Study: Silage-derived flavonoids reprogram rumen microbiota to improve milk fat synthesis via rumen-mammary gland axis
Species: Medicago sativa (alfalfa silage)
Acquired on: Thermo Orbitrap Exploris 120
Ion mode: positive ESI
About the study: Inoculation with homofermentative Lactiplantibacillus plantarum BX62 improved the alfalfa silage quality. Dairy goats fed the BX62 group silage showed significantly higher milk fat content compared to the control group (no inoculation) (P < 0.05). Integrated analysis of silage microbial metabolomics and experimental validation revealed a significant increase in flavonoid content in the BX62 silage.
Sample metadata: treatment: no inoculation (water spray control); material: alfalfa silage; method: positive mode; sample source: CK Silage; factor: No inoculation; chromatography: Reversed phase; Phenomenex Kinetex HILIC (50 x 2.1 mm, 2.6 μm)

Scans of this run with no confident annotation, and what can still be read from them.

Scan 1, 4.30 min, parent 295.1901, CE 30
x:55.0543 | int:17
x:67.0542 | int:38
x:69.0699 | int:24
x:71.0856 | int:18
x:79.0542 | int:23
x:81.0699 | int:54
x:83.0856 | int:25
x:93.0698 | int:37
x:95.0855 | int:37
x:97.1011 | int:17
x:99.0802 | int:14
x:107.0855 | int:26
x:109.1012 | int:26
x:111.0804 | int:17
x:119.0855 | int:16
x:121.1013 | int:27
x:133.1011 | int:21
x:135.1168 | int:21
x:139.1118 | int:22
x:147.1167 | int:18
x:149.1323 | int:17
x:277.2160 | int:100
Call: Composition C17H27O4+; not identified further. Another ion of the same compound would help confirm this. Confidence 0.98. The spectrum may be mixed.
Peak formulas, by exact mass: 149.1323 C11H17+; 147.1167 C11H15+; 139.1118 C9H15O+; 135.1168 C10H15+; 133.1011 C10H13+; 121.1013 C9H13+; 119.0855 C9H11+; 111.0804 C7H11O+; 109.1012 C8H13+; 107.0855 C8H11+; 99.0802 C6H11O+; 97.1011 C7H13+; 95.0855 C7H11+; 93.0698 C7H9+; 83.0856 C6H11+; 81.0699 C6H9+; 79.0542 C6H7+; 71.0856 C5H11+; 69.0699 C5H9+; 67.0542 C5H7+; 55.0543 C4H7+

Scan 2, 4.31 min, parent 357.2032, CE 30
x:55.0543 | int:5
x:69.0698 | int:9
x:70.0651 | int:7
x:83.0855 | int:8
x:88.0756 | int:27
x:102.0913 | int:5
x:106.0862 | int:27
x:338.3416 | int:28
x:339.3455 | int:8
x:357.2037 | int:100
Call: Fragments with one fitting formula: 106.0862 C4H12NO2+, 102.0913 C5H12NO+, 88.0756 C4H10NO+, 83.0855 C6H11+, 70.0651 C4H8N+, 69.0698 C5H9+, 55.0543 C4H7+. Possible markers: 70.0651 (proline immonium). The spectrum may be mixed.

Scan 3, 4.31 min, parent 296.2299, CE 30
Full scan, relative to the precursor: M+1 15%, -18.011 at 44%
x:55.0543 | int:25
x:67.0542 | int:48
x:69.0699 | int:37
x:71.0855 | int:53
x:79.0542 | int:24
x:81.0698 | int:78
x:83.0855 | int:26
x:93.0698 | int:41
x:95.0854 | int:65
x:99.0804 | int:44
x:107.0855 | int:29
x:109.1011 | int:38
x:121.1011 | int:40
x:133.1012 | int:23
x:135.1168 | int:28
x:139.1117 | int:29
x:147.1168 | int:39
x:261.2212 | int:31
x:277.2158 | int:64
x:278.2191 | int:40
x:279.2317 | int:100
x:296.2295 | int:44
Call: Composition C18H31O3+; not identified further. The selected precursor is its M+1 isotope peak. Confidence 0.98.

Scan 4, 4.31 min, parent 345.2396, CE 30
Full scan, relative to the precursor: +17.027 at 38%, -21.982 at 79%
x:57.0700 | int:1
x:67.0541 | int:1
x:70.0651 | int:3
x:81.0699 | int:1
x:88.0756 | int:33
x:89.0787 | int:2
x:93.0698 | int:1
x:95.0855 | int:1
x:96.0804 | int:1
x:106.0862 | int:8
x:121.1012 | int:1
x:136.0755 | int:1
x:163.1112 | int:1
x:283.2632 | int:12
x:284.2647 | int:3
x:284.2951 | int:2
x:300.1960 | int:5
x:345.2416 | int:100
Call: Fragments with one fitting formula: 106.0862 C4H12NO2+, 88.0756 C4H10NO+, 70.0651 C4H8N+.

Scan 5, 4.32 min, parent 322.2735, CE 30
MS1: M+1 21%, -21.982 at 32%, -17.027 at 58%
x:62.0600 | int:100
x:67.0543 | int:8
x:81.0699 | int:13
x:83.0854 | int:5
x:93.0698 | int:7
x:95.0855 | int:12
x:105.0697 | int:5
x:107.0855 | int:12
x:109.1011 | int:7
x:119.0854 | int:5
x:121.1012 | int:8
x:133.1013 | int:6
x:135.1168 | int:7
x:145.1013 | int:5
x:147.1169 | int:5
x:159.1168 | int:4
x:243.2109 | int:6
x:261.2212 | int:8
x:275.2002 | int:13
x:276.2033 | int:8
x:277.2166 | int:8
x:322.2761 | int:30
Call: Tentatively the lipid NAE 18:3 (C20H35NO2, [M+H]+). Confidence 0.96.
Peak formulas, by exact mass: 322.2761 C20H36NO2+ precursor; 277.2166 C18H29O2+; 261.2212 C18H29O+; 243.2109 C18H27+; 159.1168 C12H15+; 147.1169 C11H15+; 145.1013 C11H13+; 135.1168 C10H15+; 133.1013 C10H13+; 121.1012 C9H13+; 119.0854 C9H11+; 109.1011 C8H13+; 107.0855 C8H11+; 105.0697 C8H9+; 95.0855 C7H11+; 93.0698 C7H9+; 83.0854 C6H11+; 81.0699 C6H9+; 67.0543 C5H7+; 62.0600 C2H8NO+

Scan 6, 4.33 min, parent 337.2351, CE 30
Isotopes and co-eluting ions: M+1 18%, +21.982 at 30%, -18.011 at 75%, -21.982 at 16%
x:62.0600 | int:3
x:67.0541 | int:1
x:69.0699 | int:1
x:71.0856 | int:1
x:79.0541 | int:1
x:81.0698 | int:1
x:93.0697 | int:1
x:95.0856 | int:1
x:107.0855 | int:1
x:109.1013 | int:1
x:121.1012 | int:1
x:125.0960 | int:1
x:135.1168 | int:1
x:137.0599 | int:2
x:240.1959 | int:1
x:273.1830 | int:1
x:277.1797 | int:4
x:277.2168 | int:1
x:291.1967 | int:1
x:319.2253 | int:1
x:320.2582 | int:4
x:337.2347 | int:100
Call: Ion formula probably C18H34NaO4+. This spectrum alone may not be enough to confirm it. Confidence 0.70.
Peak formulas, by exact mass: 337.2347 C18H34NaO4+ precursor; 319.2253 C18H32NaO3+; 277.2168 C18H29O2+; 137.0599 C8H9O2+; 135.1168 C10H15+; 125.0960 C8H13O+; 121.1012 C9H13+; 109.1013 C8H13+; 107.0855 C8H11+; 95.0856 C7H11+; 93.0697 C7H9+; 81.0698 C6H9+; 79.0541 C6H7+; 71.0856 C5H11+; 69.0699 C5H9+; 67.0541 C5H7+

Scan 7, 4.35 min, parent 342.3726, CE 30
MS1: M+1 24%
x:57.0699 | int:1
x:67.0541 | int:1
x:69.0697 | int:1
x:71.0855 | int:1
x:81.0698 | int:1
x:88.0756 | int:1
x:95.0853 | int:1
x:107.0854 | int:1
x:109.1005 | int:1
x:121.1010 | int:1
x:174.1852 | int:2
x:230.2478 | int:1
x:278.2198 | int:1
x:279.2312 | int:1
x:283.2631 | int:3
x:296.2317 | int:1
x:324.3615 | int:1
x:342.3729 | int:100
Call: Neutral losses: H2O to 324.3615. Fragments with one fitting formula: 174.1852 C10H24NO+, 121.1010 C9H13+, 109.1005 C8H13+, 107.0854 C8H11+, 95.0853 C7H11+, 88.0756 C4H10NO+, 81.0698 C6H9+, 71.0855 C5H11+, 69.0697 C5H9+, 67.0541 C5H7+, 57.0699 C4H9+.

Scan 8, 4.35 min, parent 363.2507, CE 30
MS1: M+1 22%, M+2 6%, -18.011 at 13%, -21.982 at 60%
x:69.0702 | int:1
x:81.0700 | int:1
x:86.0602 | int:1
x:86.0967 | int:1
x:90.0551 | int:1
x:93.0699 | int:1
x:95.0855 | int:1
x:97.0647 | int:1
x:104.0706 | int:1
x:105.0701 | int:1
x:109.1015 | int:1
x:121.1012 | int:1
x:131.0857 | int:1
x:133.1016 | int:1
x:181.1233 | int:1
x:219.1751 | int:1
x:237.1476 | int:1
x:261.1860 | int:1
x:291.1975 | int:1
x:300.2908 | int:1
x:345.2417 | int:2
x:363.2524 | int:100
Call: Fragments with one fitting formula: 133.1016 C10H13+, 131.0857 C10H11+, 121.1012 C9H13+, 109.1015 C8H13+, 105.0701 C8H9+, 104.0706 C4H10NO2+, 97.0647 C6H9O+, 95.0855 C7H11+, 93.0699 C7H9+, 90.0551 C3H8NO2+, 86.0967 C5H12N+, 86.0602 C4H8NO+, 81.0700 C6H9+, 69.0702 C5H9+. Possible markers: 86.0967 (leucine or isoleucine immonium).

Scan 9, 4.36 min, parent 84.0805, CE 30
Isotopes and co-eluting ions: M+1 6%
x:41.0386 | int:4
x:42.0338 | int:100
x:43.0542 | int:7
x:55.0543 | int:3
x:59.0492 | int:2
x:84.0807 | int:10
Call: C5H10N+; most likely C5H9N as [M+H]+. No structure assigned. Class: Organonitrogen compounds. Confidence 0.89.
Chance of each structure for C5H9N [M+H]+: Isovaleronitrile, CC(C)CC#N, p=0.32; none of these, p=0.68
Peak formulas, by exact mass: 84.0807 C5H10N+ precursor; 43.0542 C3H7+; 42.0338 C2H4N+

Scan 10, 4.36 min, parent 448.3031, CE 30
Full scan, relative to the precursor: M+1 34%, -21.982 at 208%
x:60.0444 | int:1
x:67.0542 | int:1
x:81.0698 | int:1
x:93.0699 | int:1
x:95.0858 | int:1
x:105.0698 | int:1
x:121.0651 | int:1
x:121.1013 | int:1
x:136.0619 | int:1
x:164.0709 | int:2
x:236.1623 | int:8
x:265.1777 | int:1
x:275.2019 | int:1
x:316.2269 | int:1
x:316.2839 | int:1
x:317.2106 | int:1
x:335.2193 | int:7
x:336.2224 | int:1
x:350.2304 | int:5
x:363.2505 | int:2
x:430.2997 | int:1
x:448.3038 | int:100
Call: Fragments with one fitting formula: 136.0619 C5H6N5+, 121.1013 C9H13+, 121.0651 C8H9O+, 105.0698 C8H9+, 95.0858 C7H11+, 93.0699 C7H9+, 81.0698 C6H9+, 67.0542 C5H7+, 60.0444 C2H6NO+. Formula candidates: C24H43NNaO5+ (score 0.13, explains 81%).

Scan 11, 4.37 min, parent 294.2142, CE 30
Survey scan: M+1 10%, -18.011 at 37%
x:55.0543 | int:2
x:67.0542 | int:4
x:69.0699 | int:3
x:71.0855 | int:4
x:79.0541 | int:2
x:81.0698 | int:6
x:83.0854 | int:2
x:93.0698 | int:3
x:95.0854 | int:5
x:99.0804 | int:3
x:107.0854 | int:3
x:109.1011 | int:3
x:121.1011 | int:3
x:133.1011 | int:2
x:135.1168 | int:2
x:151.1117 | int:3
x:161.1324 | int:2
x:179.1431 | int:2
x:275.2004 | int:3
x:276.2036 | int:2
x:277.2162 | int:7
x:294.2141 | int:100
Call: Composition C18H29O3+; not identified further. Class: Fatty Acyls. The selected precursor is its M+1 isotope peak. Confidence 0.98.

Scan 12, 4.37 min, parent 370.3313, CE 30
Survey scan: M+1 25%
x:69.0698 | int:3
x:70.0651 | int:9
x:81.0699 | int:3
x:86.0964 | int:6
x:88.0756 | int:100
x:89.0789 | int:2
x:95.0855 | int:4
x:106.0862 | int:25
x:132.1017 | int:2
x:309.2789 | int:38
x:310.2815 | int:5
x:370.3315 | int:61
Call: Likely the lipid FA 18:1 amide of diethanolamine (C22H43NO3, [M+H]+). Confidence 0.74.
Peak formulas, by exact mass: 370.3315 C22H44NO3+ precursor; 309.2789 C20H37O2+; 106.0862 C4H12NO2+; 88.0756 C4H10NO+; 86.0964 C5H12N+; 70.0651 C4H8N+

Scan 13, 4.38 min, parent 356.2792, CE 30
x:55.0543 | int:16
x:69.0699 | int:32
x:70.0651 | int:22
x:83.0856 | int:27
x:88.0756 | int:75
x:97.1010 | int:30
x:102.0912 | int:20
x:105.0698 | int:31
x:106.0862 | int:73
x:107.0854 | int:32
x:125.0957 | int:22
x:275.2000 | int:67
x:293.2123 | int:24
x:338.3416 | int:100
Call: Ion formula probably C20H38NO4+. Confidence 0.76. The spectrum may be mixed.
Peak formulas, by exact mass: 293.2123 C18H29O3+; 275.2000 C18H27O2+; 125.0957 C8H13O+; 107.0854 C8H11+; 105.0698 C8H9+; 97.1010 C7H13+; 83.0856 C6H11+; 69.0699 C5H9+; 55.0543 C4H7+

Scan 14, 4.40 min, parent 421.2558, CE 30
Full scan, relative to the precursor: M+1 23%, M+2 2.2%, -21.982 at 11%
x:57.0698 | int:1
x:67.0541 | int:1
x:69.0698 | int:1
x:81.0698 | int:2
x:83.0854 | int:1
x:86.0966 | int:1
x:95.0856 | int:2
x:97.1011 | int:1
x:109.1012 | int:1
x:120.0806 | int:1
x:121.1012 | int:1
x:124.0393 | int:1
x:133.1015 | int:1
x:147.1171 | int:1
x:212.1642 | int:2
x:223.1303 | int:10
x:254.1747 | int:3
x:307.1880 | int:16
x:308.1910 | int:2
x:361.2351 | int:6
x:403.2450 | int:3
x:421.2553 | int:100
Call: C22H38NaO6+; most likely C22H38O6 as [M+Na]+. No structure assigned. Class: Prenol lipids. This scan alone may not settle the call. Confidence 0.92.
Peak formulas, by exact mass: 421.2553 C22H38NaO6+ precursor; 403.2450 C22H36NaO5+; 361.2351 C20H34NaO4+; 307.1880 C16H28NaO4+; 223.1303 C11H20NaO3+; 147.1171 C11H15+; 133.1015 C10H13+; 121.1012 C9H13+; 109.1012 C8H13+; 97.1011 C7H13+; 95.0856 C7H11+; 83.0854 C6H11+; 81.0698 C6H9+; 69.0698 C5H9+; 67.0541 C5H7+; 57.0698 C4H9+

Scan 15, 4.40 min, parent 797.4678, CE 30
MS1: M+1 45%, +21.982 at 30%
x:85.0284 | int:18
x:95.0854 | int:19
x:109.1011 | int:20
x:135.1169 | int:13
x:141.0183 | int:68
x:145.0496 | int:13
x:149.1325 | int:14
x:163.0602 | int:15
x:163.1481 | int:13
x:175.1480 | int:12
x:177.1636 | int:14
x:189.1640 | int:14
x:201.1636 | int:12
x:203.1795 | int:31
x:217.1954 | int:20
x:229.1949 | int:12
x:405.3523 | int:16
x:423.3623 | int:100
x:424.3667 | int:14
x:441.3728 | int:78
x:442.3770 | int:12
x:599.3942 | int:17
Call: Tentatively Soyasaponin III, CC1(C)CC(O)C2(C)CCC3(C)C(=CCC4C5(C)CCC(OC6OC(C(=O)O)C(O)C(O)C6OC6OC(CO)C(O)C(O)C6O)C(C)(CO)C5CCC43C)C2C1 or a related isomer (C42H68O14, [M+H]+). Confidence 0.52.
Chance of each structure for C42H68O14 [M+H]+: Soyasaponin III, CC1(C)CC(O)C2(C)CCC3(C)C(=CCC4C5(C)CCC(OC6OC(C(=O)O)C(O)C(O)C6OC6OC(CO)C(O)C(O)C6O)C(C)(CO)C5CCC43C)C2C1, p=0.29; none of these, p=0.71
Peak formulas, by exact mass: 599.3942 C36H55O7+; 441.3728 C30H49O2+; 423.3623 C30H47O+; 405.3523 C30H45+; 229.1949 C17H25+; 217.1954 C16H25+; 203.1795 C15H23+; 201.1636 C15H21+; 189.1640 C14H21+; 177.1636 C13H21+; 175.1480 C13H19+; 163.1481 C12H19+; 163.0602 C6H11O5+; 149.1325 C11H17+; 145.0496 C6H9O4+; 141.0183 C6H5O4+; 135.1169 C10H15+; 109.1011 C8H13+; 95.0854 C7H11+; 85.0284 C4H5O2+

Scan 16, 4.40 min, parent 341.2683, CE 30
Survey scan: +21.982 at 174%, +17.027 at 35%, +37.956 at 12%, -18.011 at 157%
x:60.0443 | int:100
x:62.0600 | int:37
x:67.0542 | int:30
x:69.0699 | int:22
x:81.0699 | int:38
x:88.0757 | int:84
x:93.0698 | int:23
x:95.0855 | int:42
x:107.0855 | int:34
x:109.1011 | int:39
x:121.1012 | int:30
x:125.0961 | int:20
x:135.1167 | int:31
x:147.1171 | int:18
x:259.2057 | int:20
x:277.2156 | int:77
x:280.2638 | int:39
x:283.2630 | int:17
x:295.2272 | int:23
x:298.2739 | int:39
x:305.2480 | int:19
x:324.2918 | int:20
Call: C20H37O4+; most likely C20H36O4 as [M+H]+. No structure assigned. Confidence 0.82.
Peak formulas, by exact mass: 305.2480 C20H33O2+; 295.2272 C18H31O3+; 283.2630 C18H35O2+; 277.2156 C18H29O2+; 259.2057 C18H27O+; 147.1171 C11H15+; 135.1167 C10H15+; 125.0961 C8H13O+; 121.1012 C9H13+; 109.1011 C8H13+; 107.0855 C8H11+; 95.0855 C7H11+; 93.0698 C7H9+; 81.0699 C6H9+; 69.0699 C5H9+; 67.0542 C5H7+

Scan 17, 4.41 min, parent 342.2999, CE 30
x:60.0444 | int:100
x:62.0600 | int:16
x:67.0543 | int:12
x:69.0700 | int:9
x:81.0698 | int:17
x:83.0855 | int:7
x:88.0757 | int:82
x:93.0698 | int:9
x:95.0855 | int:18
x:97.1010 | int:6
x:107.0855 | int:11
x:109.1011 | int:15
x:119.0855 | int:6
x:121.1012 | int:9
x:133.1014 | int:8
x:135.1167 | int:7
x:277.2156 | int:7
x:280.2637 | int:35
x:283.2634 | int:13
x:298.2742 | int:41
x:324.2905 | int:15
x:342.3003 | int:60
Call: Ion formula probably C20H40NO3+. Confidence 0.81. The spectrum may be mixed.
Peak formulas, by exact mass: 342.3003 C20H40NO3+ precursor; 324.2905 C20H38NO2+; 298.2742 C18H36NO2+; 283.2634 C18H35O2+; 280.2637 C18H34NO+; 135.1167 C10H15+; 133.1014 C10H13+; 121.1012 C9H13+; 119.0855 C9H11+; 109.1011 C8H13+; 107.0855 C8H11+; 97.1010 C7H13+; 95.0855 C7H11+; 93.0698 C7H9+; 88.0757 C4H10NO+; 83.0855 C6H11+; 81.0698 C6H9+; 69.0700 C5H9+; 67.0543 C5H7+; 62.0600 C2H8NO+; 60.0444 C2H6NO+

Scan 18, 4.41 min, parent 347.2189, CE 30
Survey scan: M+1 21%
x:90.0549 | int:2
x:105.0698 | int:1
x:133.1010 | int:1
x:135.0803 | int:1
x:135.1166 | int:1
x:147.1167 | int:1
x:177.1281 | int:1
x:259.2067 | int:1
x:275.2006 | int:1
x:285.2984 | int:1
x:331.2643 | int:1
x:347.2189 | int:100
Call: Composition C19H32NaO4+; not identified further. Another ion of the same compound would help confirm this. Confidence 0.93.
Peak formulas, by exact mass: 347.2189 C19H32NaO4+ precursor; 275.2006 C18H27O2+; 259.2067 C18H27O+; 177.1281 C12H17O+; 147.1167 C11H15+; 135.1166 C10H15+; 135.0803 C9H11O+; 133.1010 C10H13+; 105.0698 C8H9+

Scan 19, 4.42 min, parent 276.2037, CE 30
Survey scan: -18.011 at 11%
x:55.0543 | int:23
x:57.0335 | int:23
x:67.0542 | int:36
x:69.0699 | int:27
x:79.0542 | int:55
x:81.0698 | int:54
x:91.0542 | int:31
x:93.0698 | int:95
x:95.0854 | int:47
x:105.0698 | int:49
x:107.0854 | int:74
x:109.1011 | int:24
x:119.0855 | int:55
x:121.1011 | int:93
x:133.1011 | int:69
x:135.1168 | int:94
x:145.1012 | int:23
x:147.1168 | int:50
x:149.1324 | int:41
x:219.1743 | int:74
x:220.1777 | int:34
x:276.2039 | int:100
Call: Fragments with one fitting formula: 149.1324 C11H17+, 135.1168 C10H15+, 121.1011 C9H13+, 109.1011 C8H13+, 107.0854 C8H11+, 95.0854 C7H11+, 93.0698 C7H9+, 81.0698 C6H9+, 79.0542 C6H7+, 69.0699 C5H9+, 67.0542 C5H7+, 57.0335 C3H5O+, 55.0543 C4H7+.

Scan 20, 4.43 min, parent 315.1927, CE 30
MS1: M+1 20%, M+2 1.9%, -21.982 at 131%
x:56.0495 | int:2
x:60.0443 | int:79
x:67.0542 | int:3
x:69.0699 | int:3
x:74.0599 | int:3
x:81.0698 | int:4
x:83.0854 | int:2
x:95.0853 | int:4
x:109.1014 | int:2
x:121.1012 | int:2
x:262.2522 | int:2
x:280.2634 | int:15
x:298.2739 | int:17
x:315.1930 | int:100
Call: Composition C18H28NaO3+; not identified further. Another ion of the same compound would help confirm this. Much of the strong signal is not assigned to this ion.

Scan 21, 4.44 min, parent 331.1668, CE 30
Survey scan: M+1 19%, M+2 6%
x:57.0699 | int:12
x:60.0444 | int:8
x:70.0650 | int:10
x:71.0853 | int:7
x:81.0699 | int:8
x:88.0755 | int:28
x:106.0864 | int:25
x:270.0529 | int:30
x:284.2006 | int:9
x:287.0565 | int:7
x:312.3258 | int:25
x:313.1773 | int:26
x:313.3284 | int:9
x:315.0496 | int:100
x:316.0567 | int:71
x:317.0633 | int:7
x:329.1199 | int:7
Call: Fragments with one fitting formula: 106.0864 C4H12NO2+, 88.0755 C4H10NO+, 81.0699 C6H9+, 71.0853 C5H11+, 70.0650 C4H8N+, 60.0444 C2H6NO+, 57.0699 C4H9+.

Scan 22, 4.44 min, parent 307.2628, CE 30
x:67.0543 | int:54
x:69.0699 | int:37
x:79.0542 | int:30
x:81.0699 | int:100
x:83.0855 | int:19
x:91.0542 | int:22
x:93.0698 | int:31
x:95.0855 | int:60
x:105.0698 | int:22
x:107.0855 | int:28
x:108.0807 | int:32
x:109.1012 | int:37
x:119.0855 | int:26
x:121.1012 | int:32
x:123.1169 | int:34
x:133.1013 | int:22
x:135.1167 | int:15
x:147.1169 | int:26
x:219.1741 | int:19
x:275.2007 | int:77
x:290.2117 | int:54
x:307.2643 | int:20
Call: C20H35O2+; most likely C20H34O2 as [M+H]+. No structure assigned. Confidence 0.82. The spectrum may be mixed.
Peak formulas, by exact mass: 307.2643 C20H35O2+ precursor; 219.1741 C15H23O+; 147.1169 C11H15+; 135.1167 C10H15+; 133.1013 C10H13+; 123.1169 C9H15+; 121.1012 C9H13+; 119.0855 C9H11+; 109.1012 C8H13+; 107.0855 C8H11+; 105.0698 C8H9+; 95.0855 C7H11+; 93.0698 C7H9+; 91.0542 C7H7+; 83.0855 C6H11+; 81.0699 C6H9+; 79.0542 C6H7+; 69.0699 C5H9+; 67.0543 C5H7+
